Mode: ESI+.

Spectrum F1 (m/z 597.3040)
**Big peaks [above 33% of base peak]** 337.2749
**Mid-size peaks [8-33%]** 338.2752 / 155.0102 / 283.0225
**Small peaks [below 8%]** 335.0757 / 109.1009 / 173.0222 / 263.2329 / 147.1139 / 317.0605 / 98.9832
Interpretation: Tentatively the lipid LPI 18:2 (C27H49O12P, [M+H]+). Confidence 0.66. Elutes at 6.6 min.
Peaks:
109.1009 C8H13+
155.0102 C3H8O5P+
173.0222 C3H10O6P+
283.0225 C8H12O9P+
335.0757 C9H20O11P+
337.2749 C21H37O3+

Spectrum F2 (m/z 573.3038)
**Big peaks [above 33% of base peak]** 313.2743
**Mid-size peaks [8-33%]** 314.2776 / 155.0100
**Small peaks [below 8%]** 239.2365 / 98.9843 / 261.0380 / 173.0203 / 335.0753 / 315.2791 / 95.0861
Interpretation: Likely the lipid LPI 16:0 (C25H49O12P, [M+H]+). Confidence 0.90. Elutes at 6.7 min.
Peaks:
155.0100 C3H8O5P+
313.2743 C19H37O3+

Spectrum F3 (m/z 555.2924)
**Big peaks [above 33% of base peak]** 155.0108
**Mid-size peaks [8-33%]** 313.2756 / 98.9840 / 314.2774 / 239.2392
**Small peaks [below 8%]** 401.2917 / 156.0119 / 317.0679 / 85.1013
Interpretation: Likely the lipid LPI 16:0 (C25H49O12P, [M+H-H2O]+). Confidence 0.74. Elutes at 6.7 min.
Peaks:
98.9840 H4O4P+
155.0108 C3H8O5P+
313.2756 C19H37O3+
401.2917 C22H41O6+

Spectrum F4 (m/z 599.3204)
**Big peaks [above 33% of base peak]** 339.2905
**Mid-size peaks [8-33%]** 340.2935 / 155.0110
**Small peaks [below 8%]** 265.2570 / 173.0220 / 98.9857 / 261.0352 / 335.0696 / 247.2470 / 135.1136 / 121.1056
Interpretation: Likely the lipid LPI 18:1 (C27H51O12P, [M+H]+). A better scan would help confirm this. Confidence 0.88. Elutes at 6.9 min.
Peaks:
155.0110 C3H8O5P+
173.0220 C3H10O6P+
339.2905 C21H39O3+

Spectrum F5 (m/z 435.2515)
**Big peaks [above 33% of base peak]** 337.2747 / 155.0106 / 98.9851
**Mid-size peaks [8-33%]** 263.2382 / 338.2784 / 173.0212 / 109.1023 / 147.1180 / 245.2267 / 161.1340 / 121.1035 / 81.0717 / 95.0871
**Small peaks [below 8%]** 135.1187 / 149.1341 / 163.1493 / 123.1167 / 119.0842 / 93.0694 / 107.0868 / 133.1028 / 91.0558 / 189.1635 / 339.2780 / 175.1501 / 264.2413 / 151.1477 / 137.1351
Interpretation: Tentatively the lipid LPA 18:2 (C21H39O7P, [M+H]+). Confidence 0.58. Elutes at 7.1 min.
Peaks:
93.0694 C7H9+
98.9851 H4O4P+
109.1023 C8H13+
123.1167 C9H15+
147.1180 C11H15+
151.1477 C11H19+
155.0106 C3H8O5P+
163.1493 C12H19+
173.0212 C3H10O6P+
189.1635 C14H21+
245.2267 C18H29+
263.2382 C18H31O+
337.2747 C21H37O3+ loss of H3PO4

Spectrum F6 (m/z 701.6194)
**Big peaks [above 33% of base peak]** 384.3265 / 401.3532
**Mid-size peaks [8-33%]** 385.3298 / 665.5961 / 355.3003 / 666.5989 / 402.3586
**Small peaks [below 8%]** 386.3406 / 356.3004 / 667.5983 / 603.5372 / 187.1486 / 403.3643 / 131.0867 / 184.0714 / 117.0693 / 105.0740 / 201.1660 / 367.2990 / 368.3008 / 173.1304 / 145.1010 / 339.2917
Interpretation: Tentative composition C44H81N2O4+. Class: Fatty Acyls. Confidence 0.67. Elutes at 9.6 min.
Ranked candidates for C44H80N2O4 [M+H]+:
CCCCCCC(O)CCCCCCCCCCC(=O)NCc1cccc(CNC(=O)CCCCCCCCCCC(O)CCCCCC)c1 (0.28)
CCCCCCC(O)CCCCCCCCCCC(=O)NCc1ccc(CNC(=O)CCCCCCCCCCC(O)CCCCCC)cc1 (0.17)
CCCCCCCC(O)CCCCCCCCCC(=O)NCc1cccc(CNC(=O)CCCCCCCCCC(O)CCCCCCC)c1 (0.03)
not listed (0.52)
Peaks:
355.3003 C25H39O+
384.3265 C26H42NO+
401.3532 C26H45N2O+

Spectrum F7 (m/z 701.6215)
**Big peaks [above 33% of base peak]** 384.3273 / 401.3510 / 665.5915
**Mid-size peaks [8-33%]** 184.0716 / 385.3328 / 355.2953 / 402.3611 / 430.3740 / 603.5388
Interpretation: Tentative composition C44H81N2O4+. Class: Fatty Acyls. Confidence 0.67. Elutes at 9.6 min.
Ranked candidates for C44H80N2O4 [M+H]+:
CCCCCCC(O)CCCCCCCCCCC(=O)NCc1cccc(CNC(=O)CCCCCCCCCCC(O)CCCCCC)c1 (0.28)
CCCCCCC(O)CCCCCCCCCCC(=O)NCc1ccc(CNC(=O)CCCCCCCCCCC(O)CCCCCC)cc1 (0.17)
CCCCCCCC(O)CCCCCCCCCC(=O)NCc1cccc(CNC(=O)CCCCCCCCCC(O)CCCCCCC)c1 (0.03)
not listed (0.52)
Peaks:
355.2953 C20H39N2O3+
384.3273 C26H42NO+
402.3611 C26H46N2O+•
603.5388 C42H69NO+•

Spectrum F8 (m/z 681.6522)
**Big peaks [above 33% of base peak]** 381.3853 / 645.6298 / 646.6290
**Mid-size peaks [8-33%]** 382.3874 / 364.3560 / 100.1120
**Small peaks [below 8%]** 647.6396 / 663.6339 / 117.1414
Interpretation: Precursor loses 2 H2O to 645.6298. Small ions: 100.1120 C6H14N+. Elutes at 9.7 min.

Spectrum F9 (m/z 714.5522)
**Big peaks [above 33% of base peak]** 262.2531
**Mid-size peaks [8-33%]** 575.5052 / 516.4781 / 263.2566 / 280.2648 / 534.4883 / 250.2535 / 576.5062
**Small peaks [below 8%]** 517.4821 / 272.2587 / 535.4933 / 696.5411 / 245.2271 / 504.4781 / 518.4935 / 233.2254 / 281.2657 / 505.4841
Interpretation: Tentatively the lipid HexCer 34:2;O3 (C40H75NO9, [M+H]+). Confidence 0.52. Elutes at 9.9 min.
Peaks:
245.2271 C18H29+
250.2535 C17H32N+
262.2531 C18H32N+
272.2587 C16H34NO2+
280.2648 C18H34NO+
504.4781 C33H62NO2+
516.4781 C34H62NO2+
518.4935 C34H64NO2+
534.4883 C34H64NO3+
575.5052 C37H67O4+
696.5411 C40H74NO8+ loss of H2O

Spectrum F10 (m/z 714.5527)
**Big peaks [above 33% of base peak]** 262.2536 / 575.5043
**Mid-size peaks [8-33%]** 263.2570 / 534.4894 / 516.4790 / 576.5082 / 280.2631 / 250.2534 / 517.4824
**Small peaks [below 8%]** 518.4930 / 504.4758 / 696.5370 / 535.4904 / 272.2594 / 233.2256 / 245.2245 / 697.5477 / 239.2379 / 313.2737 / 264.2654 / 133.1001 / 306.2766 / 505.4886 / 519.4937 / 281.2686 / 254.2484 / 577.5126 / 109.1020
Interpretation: Tentatively the lipid HexCer 34:2;O3 (C40H75NO9, [M+H]+). Confidence 0.54. Elutes at 9.9 min.
Peaks:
250.2534 C17H32N+
262.2536 C18H32N+
272.2594 C16H34NO2+
280.2631 C18H34NO+
516.4790 C34H62NO2+
517.4824 C31H65O5+
518.4930 C34H64NO2+
534.4894 C34H64NO3+
575.5043 C37H67O4+

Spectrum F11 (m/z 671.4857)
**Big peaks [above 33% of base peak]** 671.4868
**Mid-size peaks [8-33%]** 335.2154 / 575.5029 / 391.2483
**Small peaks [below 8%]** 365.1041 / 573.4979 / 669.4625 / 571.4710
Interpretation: Tentative composition C39H68NaO7+. A better scan would help confirm this. Elutes at 10.0 min.

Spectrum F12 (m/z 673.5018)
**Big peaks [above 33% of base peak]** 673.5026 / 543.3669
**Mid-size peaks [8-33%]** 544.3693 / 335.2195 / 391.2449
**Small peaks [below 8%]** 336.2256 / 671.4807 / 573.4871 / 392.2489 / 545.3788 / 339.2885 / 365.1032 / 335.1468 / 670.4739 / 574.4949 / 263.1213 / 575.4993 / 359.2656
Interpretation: Tentative composition C39H70NaO7+. Elutes at 10.4 min.
Peaks:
335.1468 C16H24NaO6+
335.2195 C18H32NaO4+
339.2885 C19H40NaO3+
391.2449 C21H36NaO5+
543.3669 C31H52NaO6+
673.5026 C39H70NaO7+ (precursor)

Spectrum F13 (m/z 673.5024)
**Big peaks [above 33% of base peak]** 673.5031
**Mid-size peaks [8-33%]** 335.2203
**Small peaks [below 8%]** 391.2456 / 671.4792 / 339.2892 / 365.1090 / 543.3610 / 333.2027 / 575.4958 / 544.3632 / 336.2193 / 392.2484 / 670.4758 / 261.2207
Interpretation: Tentative composition C39H70NaO7+. This spectrum alone may not be enough to confirm it. Elutes at 10.4 min.

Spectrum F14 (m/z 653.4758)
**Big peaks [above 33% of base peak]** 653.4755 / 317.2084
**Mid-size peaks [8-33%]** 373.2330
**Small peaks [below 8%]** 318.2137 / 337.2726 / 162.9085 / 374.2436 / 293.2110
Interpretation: Tentative composition C39H66NaO6+. Elutes at 10.5 min.
Peaks:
293.2110 C18H29O3+
317.2084 C18H30NaO3+
337.2726 C19H38NaO3+
653.4755 C39H66NaO6+ (precursor)

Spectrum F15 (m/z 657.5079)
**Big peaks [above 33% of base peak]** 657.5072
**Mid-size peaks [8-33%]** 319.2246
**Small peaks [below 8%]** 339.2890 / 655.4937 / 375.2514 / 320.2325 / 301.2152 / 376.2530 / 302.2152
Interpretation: Tentative composition C39H70NaO6+. Elutes at 10.7 min.
Peaks:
301.2152 C18H30NaO2+
319.2246 C18H32NaO3+
375.2514 C21H36NaO4+
657.5072 C39H70NaO6+ (precursor)

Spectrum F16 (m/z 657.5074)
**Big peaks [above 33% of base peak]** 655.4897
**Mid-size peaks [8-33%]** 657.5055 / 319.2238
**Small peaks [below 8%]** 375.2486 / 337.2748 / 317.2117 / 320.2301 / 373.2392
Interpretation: The ion is C39H70NaO6+. Elutes at 10.8 min.

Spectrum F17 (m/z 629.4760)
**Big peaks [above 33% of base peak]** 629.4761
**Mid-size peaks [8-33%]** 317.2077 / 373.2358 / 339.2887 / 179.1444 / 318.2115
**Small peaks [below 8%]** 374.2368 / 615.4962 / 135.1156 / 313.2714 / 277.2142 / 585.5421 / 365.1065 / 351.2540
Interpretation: Tentative composition C37H66NaO6+. A better scan would help confirm this. Elutes at 10.8 min.

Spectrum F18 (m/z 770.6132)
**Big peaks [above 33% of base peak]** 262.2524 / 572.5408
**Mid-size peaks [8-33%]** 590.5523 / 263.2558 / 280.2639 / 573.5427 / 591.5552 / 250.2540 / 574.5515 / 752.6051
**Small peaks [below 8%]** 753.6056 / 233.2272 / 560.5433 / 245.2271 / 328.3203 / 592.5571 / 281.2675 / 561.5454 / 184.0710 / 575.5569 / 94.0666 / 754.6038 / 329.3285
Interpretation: The ion is C44H84NO9+. Elutes at 11.0 min.

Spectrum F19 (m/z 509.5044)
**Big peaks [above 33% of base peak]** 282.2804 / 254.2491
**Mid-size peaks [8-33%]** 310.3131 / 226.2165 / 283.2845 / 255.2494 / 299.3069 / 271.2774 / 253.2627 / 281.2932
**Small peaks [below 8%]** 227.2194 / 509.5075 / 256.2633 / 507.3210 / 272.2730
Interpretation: Tentatively N-[2-(tetradecanoylamino)ethyl]hexadecanamide, CCCCCCCCCCCCCCCC(=O)NCCNC(=O)CCCCCCCCCCCCC or a related isomer (C32H64N2O2, [M+H]+). Confidence 0.50. Elutes at 11.2 min.
Ranked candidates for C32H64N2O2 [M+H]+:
N-[2-(tetradecanoylamino)ethyl]hexadecanamide, CCCCCCCCCCCCCCCC(=O)NCCNC(=O)CCCCCCCCCCCCC (0.50)
not listed (0.50)
Peaks:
226.2165 C14H28NO+
254.2491 C16H32NO+
256.2633 C16H34NO+
282.2804 C18H36NO+
299.3069 C18H39N2O+
509.5075 C32H65N2O2+ (precursor)

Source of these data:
Source given for the study: food metagenome
Instrument: maXis
Method: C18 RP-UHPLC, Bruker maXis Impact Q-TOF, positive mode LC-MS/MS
Material: food and beverage
Extract: ethanol
Data set: Global Foodomics dataset 3500
Tags: food
